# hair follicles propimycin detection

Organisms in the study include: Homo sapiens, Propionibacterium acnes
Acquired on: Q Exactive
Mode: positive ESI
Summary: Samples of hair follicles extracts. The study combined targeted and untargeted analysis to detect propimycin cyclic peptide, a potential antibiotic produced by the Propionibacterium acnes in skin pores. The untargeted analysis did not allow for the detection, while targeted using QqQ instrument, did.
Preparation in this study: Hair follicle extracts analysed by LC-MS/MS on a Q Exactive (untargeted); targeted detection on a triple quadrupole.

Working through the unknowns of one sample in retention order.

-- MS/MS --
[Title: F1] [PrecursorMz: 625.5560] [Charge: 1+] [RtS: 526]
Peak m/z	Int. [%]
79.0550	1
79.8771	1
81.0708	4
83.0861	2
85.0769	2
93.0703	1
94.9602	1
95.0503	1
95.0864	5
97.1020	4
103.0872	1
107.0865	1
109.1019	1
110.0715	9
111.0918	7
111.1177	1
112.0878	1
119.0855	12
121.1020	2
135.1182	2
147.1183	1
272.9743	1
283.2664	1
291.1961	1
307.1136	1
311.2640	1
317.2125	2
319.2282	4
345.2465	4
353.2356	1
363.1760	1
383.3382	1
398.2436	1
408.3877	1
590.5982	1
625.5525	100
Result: Fragments with one fitting formula: 119.0855 C9H11+, 111.0918 C6H11N2+, 97.1020 C7H13+, 95.0864 C7H11+, 81.0708 C6H9+.

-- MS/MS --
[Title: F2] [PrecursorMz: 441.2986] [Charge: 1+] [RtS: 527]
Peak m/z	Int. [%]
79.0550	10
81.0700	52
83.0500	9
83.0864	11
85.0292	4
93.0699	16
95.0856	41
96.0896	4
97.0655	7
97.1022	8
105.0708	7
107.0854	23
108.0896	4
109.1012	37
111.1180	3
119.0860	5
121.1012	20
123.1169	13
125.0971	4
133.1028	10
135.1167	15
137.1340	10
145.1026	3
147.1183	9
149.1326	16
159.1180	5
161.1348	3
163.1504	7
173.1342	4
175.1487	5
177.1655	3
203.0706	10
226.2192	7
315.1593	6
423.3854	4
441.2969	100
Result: Fragments with one fitting formula: 109.1012 C8H13+, 107.0854 C8H11+, 95.0856 C7H11+, 93.0699 C7H9+, 81.0700 C6H9+. Ranked ion formulas (unconfirmed): C28H41O4+, score 0.49.

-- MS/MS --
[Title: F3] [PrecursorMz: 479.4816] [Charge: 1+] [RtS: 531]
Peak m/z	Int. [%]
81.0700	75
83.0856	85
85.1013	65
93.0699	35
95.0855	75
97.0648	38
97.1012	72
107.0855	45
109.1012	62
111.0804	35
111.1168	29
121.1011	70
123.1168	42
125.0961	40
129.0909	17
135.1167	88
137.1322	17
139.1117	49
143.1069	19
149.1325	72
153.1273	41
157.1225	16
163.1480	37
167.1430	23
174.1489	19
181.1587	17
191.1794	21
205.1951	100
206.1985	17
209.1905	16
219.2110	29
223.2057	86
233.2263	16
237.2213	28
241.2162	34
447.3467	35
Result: Ion C32H63O2+, likely [M+H]+ of C32H62O2; structure open.
Ranked candidates for C32H62O2 [M+H]+: 1-O-hexadecyl (9Z)-hexadecenoate, CCCCCCC=CCCCCCCCC(=O)OCCCCCCCCCCCCCCCC 0.30; 13-methylpentadecyl (Z)-hexadec-9-enoate, CCCCCCC=CCCCCCCCC(=O)OCCCCCCCCCCCCC(C)CC 0.05; other 0.65

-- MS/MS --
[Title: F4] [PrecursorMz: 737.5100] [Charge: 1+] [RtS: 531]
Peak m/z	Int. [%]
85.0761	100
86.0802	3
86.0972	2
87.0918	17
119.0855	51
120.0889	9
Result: Fragments with one fitting formula: 119.0855 C9H11+, 87.0918 C4H11N2+, 85.0761 C4H9N2+.

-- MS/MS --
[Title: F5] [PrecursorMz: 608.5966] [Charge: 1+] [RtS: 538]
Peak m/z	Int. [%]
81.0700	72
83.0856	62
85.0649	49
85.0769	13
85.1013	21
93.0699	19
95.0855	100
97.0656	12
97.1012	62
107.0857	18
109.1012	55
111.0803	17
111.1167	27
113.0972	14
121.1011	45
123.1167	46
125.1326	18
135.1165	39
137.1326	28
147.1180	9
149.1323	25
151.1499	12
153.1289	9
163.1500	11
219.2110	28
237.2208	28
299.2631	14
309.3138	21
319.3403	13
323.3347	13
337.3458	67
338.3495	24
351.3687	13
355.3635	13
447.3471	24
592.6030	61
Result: Ranked ion formulas (unconfirmed): C39H78NO3+, score 0.69. Under C39H78NO3+: peaks explained: 337.3458 C23H45O+, 95.0855 C7H11+, 83.0856 C6H11+, 81.0700 C6H9+.

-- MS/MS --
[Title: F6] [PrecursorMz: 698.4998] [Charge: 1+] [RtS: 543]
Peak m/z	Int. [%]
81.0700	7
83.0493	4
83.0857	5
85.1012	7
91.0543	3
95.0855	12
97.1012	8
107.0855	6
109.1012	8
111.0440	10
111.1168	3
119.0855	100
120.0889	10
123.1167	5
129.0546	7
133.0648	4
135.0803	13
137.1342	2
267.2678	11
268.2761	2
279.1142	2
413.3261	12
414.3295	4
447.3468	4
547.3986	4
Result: [M+NH4]+ of C42H64O7; a weak lead is CCCCCCCCCCCCCCCCCC(=O)OCC(O)C1OC(c2ccc(C)c(C)c2)OC2COC(c3ccc(C)c(C)c3)OC21 or something close to it.
Ranked candidates for C42H64O7 [M+NH4]+: CCCCCCCCCCCCCCCCCC(=O)OCC(O)C1OC(c2ccc(C)c(C)c2)OC2COC(c3ccc(C)c(C)c3)OC21 0.56; other 0.44

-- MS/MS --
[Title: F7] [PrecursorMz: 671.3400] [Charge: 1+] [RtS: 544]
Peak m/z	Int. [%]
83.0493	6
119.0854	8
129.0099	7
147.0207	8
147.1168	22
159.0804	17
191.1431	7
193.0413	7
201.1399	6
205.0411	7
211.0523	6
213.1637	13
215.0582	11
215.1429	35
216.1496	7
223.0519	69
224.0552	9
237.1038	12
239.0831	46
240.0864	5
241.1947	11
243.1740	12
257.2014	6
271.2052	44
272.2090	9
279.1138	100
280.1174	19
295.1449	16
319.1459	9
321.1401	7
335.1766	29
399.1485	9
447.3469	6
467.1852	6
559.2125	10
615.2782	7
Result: Fragments with one fitting formula: 147.1168 C11H15+, 119.0854 C9H11+.

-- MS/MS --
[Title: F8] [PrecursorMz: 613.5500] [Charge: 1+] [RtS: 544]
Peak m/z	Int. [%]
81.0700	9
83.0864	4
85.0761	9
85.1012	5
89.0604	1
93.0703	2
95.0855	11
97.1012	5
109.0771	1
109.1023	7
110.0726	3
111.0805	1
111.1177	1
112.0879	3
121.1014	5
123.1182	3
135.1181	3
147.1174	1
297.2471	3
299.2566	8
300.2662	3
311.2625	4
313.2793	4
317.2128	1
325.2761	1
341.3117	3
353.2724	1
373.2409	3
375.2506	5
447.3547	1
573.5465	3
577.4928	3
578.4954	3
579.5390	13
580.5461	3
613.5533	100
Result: Fragments with one fitting formula: 97.1012 C7H13+, 95.0855 C7H11+, 85.1012 C6H13+, 85.0761 C4H9N2+, 81.0700 C6H9+.

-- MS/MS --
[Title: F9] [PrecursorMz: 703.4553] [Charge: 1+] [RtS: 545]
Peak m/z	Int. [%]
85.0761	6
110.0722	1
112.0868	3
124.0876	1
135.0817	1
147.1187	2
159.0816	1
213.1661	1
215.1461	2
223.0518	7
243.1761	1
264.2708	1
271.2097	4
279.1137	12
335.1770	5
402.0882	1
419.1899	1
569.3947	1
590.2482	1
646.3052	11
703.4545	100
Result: Tentative composition C42H64NaO7+. A better scan would help confirm this.

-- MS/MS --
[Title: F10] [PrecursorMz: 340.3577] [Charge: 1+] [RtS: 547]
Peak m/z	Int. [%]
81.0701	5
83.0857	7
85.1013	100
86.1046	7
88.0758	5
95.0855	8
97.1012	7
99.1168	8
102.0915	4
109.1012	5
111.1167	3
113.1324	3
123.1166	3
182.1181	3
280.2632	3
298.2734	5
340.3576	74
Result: Tentative composition C22H46NO+.

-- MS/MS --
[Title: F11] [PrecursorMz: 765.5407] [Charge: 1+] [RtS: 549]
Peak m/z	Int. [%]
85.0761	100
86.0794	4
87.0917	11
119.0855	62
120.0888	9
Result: Fragments with one fitting formula: 119.0855 C9H11+, 87.0917 C4H11N2+, 85.0761 C4H9N2+.

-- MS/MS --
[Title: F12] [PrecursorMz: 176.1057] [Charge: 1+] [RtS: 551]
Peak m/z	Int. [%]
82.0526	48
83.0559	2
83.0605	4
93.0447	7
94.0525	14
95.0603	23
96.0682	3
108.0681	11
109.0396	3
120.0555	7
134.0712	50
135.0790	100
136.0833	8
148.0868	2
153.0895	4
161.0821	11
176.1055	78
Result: Unknown.

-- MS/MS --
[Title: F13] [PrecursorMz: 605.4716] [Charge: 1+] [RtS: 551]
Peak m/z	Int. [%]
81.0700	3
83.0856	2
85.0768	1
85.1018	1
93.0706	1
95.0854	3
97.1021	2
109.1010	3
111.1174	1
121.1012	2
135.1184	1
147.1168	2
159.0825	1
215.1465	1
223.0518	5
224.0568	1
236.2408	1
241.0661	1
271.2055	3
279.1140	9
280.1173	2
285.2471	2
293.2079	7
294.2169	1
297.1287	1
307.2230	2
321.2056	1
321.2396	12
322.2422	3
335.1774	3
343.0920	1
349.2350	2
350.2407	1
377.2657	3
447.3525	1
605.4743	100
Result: Tentative composition C35H66NaO6+. A better scan would help confirm this.

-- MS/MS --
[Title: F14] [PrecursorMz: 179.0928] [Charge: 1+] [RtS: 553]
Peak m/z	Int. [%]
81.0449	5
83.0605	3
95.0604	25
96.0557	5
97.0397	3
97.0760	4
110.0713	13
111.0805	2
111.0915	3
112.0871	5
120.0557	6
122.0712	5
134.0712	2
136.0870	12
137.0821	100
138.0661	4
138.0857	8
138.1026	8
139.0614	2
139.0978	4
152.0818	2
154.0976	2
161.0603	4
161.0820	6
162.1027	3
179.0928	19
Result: Precursor loses C2H2O to 137.0821, HNCO to 136.0870. Ion C8H11N4O+, likely [M+H]+ of C8H10N4O; structure open.

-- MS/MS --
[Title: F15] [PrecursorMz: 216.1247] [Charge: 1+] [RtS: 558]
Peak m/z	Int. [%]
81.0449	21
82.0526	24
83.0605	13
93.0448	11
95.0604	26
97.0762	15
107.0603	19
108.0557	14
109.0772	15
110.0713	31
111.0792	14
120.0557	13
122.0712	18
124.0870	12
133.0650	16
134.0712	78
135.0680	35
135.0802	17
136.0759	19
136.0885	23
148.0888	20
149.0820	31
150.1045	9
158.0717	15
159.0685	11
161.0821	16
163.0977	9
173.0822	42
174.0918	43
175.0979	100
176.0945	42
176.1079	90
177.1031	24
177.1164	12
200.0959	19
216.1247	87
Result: Tentative composition C11H14N5+. The call may need more than this one scan.
